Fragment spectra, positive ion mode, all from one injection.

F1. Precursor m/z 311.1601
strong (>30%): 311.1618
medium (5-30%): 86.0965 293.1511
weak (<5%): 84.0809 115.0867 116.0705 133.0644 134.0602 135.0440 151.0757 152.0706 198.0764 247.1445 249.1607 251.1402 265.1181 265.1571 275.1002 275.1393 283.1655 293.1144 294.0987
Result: Best ion formula, uncertain: C15H23N2O5+. Confidence 0.76. Elutes at 2.8 min.
Fragment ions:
- 84.0809 C5H10N+
- 86.0965 C5H12N+
- 115.0867 C5H11N2O+
- 116.0705 C5H10NO2+
- 133.0644 C9H9O+
- 134.0602 C8H8NO+
- 135.0440 C8H7O2+
- 151.0757 C9H11O2+
- 152.0706 C8H10NO2+
- 198.0764 C9H12NO4+
- 247.1445 C14H19N2O2+ loss of CH2O2 + H2O
- 265.1181 C13H17N2O4+ loss of C2H6O
- 275.1393 C15H19N2O3+ loss of 2 H2O
- 283.1655 C14H23N2O4+ loss of CO
- 311.1618 C15H23N2O5+ (precursor)

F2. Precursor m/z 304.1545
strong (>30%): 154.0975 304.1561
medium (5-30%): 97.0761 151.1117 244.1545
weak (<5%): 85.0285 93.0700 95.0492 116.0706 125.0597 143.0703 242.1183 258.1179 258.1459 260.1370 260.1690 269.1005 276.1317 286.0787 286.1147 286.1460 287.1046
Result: Low-mass fragments fit 154.0975 C7H12N3O+, 151.1117 C10H15O+, 143.0703 C7H11O3+, 125.0597 C7H9O2+, 116.0706 C5H10NO2+, 97.0761 C5H9N2+, 93.0700 C7H9+, 85.0285 C4H5O2+. Formula: undetermined. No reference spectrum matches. Elutes at 2.9 min.

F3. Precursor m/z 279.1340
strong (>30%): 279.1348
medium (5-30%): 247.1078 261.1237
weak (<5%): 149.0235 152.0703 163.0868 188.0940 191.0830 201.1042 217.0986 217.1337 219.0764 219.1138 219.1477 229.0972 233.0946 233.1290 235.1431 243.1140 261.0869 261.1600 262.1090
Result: Ion C14H19N2O4+, likely [M+H]+ of C14H18N2O4; structure open. Confidence 0.75. Elutes at 2.9 min.
Fragment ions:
- 149.0235 C8H5O3+
- 152.0703 C8H10NO2+
- 163.0868 C9H11N2O+
- 188.0940 C11H12N2O+•
- 217.1337 C13H17N2O+ loss of CH2O3
- 233.1290 C13H17N2O2+ loss of CH2O2
- 235.1431 C13H19N2O2+ loss of CO2
- 247.1078 C13H15N2O3+ loss of CH4O
- 261.1237 C14H17N2O3+ loss of H2O
- 279.1348 C14H19N2O4+ (precursor)

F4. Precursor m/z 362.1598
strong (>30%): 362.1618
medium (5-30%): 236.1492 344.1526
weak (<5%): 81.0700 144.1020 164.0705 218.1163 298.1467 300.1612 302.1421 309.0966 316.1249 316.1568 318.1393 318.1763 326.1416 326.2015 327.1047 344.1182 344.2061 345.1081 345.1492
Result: Low-mass fragments fit 144.1020 C7H14NO2+, 81.0700 C6H9+. Formula: undetermined. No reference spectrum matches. Elutes at 2.9 min.

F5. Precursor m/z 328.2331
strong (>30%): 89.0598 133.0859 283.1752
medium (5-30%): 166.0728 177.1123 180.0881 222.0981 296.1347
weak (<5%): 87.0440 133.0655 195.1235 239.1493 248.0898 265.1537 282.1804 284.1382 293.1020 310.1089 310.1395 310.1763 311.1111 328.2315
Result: Tentatively CCOCCOCCOCCOCCOCCOCCO (C14H30O7, [M+NH4]+). Confidence 0.61. Elutes at 2.9 min.
Candidates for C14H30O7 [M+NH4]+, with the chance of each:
- CCOCCOCCOCCOCCOCCOCCO (0.61)
- not listed (0.39)
Fragment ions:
- 89.0598 C4H9O2+
- 177.1123 C8H17O4+
- 195.1235 C8H19O5+
- 239.1493 C10H23O6+ loss of C4H11NO
- 283.1752 C12H27O7+ loss of C2H7N
- 328.2315 C14H34NO7+ (precursor)

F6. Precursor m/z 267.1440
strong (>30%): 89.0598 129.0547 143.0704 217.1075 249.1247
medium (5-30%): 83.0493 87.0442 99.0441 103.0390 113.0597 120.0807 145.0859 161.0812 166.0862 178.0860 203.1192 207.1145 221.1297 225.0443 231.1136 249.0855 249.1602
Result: Low-mass fragments fit 166.0862 C9H12NO2+, 161.0812 C7H13O4+, 145.0859 C7H13O3+, 120.0807 C8H10N+, 103.0390 C4H7O3+, 89.0598 C4H9O2+, 87.0442 C4H7O2+. Often a marker: 89.0598 (polyethylene glycol unit); isomers are possible. Formula: undetermined. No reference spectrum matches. Elutes at 2.9 min.

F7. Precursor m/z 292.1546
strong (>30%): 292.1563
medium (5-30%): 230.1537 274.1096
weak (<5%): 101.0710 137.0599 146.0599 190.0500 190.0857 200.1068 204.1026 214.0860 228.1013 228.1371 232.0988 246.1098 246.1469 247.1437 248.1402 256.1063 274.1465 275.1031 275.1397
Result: Losses from the precursor: CH2O2 + H2O to 228.1371. Low-mass fragments fit 137.0599 C8H9O2+, 101.0710 C4H9N2O+. Formula: undetermined. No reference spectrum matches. Elutes at 2.9 min.

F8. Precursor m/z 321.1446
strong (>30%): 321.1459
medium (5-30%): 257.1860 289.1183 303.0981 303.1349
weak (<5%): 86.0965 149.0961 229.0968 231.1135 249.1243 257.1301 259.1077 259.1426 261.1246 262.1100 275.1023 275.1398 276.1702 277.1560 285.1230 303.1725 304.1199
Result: Best ion formula, uncertain: C16H21N2O5+. Confidence 0.82. Elutes at 3.0 min.
Fragment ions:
- 86.0965 C5H12N+
- 149.0961 C10H13O+
- 229.0968 C13H13N2O2+ loss of C3H8O3
- 231.1135 C13H15N2O2+ loss of C3H6O3
- 249.1243 C13H17N2O3+ loss of C3H4O2
- 259.1077 C14H15N2O3+ loss of C2H6O2
- 275.1023 C14H15N2O4+ loss of C2H6O
- 275.1398 C15H19N2O3+ loss of CH2O2
- 285.1230 C16H17N2O3+ loss of 2 H2O
- 289.1183 C15H17N2O4+ loss of CH4O
- 303.1349 C16H19N2O4+ loss of H2O
- 321.1459 C16H21N2O5+ (precursor)

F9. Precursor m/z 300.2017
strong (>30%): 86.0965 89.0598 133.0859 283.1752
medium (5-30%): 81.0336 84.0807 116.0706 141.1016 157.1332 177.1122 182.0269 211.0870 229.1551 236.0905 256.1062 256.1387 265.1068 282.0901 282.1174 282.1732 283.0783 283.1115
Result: Best ion formula, uncertain: C12H30NO7+. Confidence 0.87. Elutes at 3.0 min.
Fragment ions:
- 81.0336 C5H5O+
- 89.0598 C4H9O2+
- 256.1387 C9H22NO7+ loss of C3H8
- 283.1752 C12H27O7+ loss of NH3

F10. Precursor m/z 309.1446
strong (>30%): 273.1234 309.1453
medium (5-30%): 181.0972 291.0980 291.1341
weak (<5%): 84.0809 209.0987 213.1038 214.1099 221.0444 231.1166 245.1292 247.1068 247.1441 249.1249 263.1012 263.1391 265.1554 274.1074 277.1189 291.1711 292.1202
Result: Ion C15H21N2O5+, likely [M+H]+ of C15H20N2O5; structure open. A better scan would help confirm this. Confidence 0.77. Elutes at 3.1 min.
Fragment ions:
- 84.0809 C5H10N+
- 181.0972 C9H13N2O2+
- 221.0444 C11H9O5+ loss of C4H12N2
- 245.1292 C14H17N2O2+ loss of CH2O2 + H2O
- 247.1441 C14H19N2O2+ loss of CH2O3
- 263.1391 C14H19N2O3+ loss of CH2O2
- 265.1554 C14H21N2O3+ loss of CO2
- 273.1234 C15H17N2O3+ loss of 2 H2O
- 277.1189 C14H17N2O4+ loss of CH4O
- 291.1341 C15H19N2O4+ loss of H2O
- 309.1453 C15H21N2O5+ (precursor)

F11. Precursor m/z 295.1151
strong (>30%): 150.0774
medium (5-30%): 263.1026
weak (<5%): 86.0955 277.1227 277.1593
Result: Best ion formula, uncertain: C11H15N6O4+. The call may need more than this one scan. Confidence 0.63. Elutes at 3.1 min.
Candidates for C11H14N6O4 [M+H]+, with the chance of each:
- COC(=O)C(NC(=O)Nc1ncnc2nc[nH]c12)C(C)O (in silico) (0.11)
- not listed (0.89)
Fragment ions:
- 150.0774 C6H8N5+

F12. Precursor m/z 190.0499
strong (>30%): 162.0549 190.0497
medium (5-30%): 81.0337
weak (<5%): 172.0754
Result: [M+H]+ of C10H7NO3, probably Kynurenic acid, O=C(O)c1cc(=O)c2ccccc2[nH]1. Confidence 0.76. Elutes at 3.1 min.
Candidates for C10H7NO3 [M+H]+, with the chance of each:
- Kynurenic acid, O=C(O)c1cc(=O)c2ccccc2[nH]1 (0.76)
- not listed (0.24)
Fragment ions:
- 81.0337 C5H5O+
- 162.0549 C9H8NO2+ loss of CO
- 190.0497 C10H8NO3+ (precursor)

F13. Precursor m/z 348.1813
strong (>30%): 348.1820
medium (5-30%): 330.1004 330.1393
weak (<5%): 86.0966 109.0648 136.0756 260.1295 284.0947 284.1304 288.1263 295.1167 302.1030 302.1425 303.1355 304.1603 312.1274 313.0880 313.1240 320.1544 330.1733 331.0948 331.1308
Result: Low-mass fragments fit 136.0756 C8H10NO+, 109.0648 C7H9O+, 86.0966 C5H12N+. Often a marker: 136.0756 (tyrosine immonium), 86.0966 (leucine or isoleucine immonium); isomers are possible. Formula: undetermined. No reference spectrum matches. Elutes at 3.1 min.

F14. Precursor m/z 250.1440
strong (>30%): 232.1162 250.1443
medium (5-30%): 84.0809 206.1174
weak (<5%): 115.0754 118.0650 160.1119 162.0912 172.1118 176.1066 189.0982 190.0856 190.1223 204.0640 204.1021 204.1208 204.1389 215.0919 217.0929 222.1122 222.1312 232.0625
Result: The ion is C14H20NO3+. Another ion of the same compound would help confirm this. Elutes at 3.2 min.

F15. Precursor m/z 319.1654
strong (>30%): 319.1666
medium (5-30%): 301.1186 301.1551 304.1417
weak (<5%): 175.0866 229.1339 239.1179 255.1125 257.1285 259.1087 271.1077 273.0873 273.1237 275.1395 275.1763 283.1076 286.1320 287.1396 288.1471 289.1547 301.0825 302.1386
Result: Best ion formula, uncertain: C17H23N2O4+. Confidence 0.61. Elutes at 3.2 min.
Fragment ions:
- 175.0866 C10H11N2O+
- 229.1339 C14H17N2O+ loss of C3H6O3
- 239.1179 C15H15N2O+ loss of C2H8O3
- 255.1125 C15H15N2O2+ loss of C2H8O2
- 257.1285 C15H17N2O2+ loss of C2H6O2
- 271.1077 C15H15N2O3+ loss of C2H8O
- 273.1237 C15H17N2O3+ loss of C2H6O
- 275.1395 C15H19N2O3+ loss of C2H4O
- 275.1763 C16H23N2O2+ loss of CO2
- 286.1320 C16H18N2O3+•
- 287.1396 C16H19N2O3+ loss of CH4O
- 288.1471 C16H20N2O3+•
- 289.1547 C16H21N2O3+ loss of CH2O
- 301.1551 C17H21N2O3+ loss of H2O
- 302.1386 C17H20NO4+ loss of NH3
- 304.1417 C16H20N2O4+•
- 319.1666 C17H23N2O4+ (precursor)

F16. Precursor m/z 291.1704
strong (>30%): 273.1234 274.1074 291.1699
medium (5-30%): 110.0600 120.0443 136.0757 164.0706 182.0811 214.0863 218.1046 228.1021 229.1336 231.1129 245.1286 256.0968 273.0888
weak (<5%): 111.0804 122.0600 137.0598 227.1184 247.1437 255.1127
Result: Low-mass fragments fit 136.0757 C8H10NO+, 122.0600 C7H8NO+, 110.0600 C6H8NO+. Often a marker: 136.0757 (tyrosine immonium); isomers are possible. Formula: undetermined. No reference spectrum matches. Elutes at 3.2 min.

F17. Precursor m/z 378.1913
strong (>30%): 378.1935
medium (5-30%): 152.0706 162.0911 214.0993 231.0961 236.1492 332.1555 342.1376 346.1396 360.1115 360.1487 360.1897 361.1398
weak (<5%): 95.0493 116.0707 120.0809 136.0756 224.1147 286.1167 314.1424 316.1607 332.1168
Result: Low-mass fragments fit 152.0706 C8H10NO2+, 136.0756 C8H10NO+, 120.0809 C8H10N+, 116.0707 C5H10NO2+, 95.0493 C6H7O+. Formula: undetermined. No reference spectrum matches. Elutes at 3.2 min.

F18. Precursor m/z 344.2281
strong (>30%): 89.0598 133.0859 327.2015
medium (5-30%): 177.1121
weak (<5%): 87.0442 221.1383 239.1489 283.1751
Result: [M+NH4]+ of C14H30O8, probably heptaethylene glycol, OCCOCCOCCOCCOCCOCCOCCO. Confidence 0.80. Elutes at 3.3 min.
Candidates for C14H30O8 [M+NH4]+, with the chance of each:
- heptaethylene glycol, OCCOCCOCCOCCOCCOCCOCCO (0.80)
- not listed (0.20)
Fragment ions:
- 89.0598 C4H9O2+ (*CCOCCO)
- 177.1121 C8H17O4+ (*CCOCCOCCOCCO)
- 327.2015 C14H31O8+ loss of NH3

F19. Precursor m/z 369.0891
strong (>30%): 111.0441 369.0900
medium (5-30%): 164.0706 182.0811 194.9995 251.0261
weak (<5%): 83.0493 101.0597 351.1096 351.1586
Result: Low-mass fragments fit 111.0441 C6H7O2+. Ranked ion formulas (unconfirmed): C10H17N4O11+ (score 0.46, explains 69%). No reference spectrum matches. Elutes at 3.3 min.

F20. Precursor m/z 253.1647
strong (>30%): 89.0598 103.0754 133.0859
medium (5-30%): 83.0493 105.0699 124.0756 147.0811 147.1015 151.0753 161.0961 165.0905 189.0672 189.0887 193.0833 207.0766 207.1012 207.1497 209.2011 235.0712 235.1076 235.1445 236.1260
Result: Low-mass fragments fit 147.1015 C7H15O3+, 124.0756 C7H10NO+, 103.0754 C5H11O2+, 89.0598 C4H9O2+. Often a marker: 89.0598 (polyethylene glycol unit); isomers are possible. Ranked ion formulas (unconfirmed): C11H25O6+ (score 0.49, explains 48%). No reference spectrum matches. Elutes at 3.3 min.

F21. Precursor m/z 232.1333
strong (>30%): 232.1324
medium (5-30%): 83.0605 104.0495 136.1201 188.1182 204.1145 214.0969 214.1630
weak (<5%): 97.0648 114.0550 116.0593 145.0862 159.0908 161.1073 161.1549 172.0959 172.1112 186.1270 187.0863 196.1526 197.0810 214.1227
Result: The ion is C14H18NO2+. A better scan would help confirm this. Elutes at 3.4 min.

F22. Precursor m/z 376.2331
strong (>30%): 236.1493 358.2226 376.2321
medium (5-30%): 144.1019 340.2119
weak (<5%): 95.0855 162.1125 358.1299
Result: A weak lead: LDGTS 8:1;O, C18H33NO7, [M+H]+. Confidence 0.66. Elutes at 3.4 min.
Fragment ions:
- 144.1019 C7H14NO2+
- 236.1493 C10H22NO5+
- 340.2119 C18H30NO5+ loss of 2 H2O
- 358.2226 C18H32NO6+ loss of H2O
- 376.2321 C18H34NO7+ (precursor)

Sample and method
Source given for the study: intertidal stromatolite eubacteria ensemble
Mass spectrometer: Q Exactive
Study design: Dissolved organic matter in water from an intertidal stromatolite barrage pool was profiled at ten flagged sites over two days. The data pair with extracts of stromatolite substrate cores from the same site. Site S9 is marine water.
Material: pool water (dissolved organic matter)
Method: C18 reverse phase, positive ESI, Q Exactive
Site: S8
Setting: stromatolite barrage pool
Extract: methanol (100%)
Title: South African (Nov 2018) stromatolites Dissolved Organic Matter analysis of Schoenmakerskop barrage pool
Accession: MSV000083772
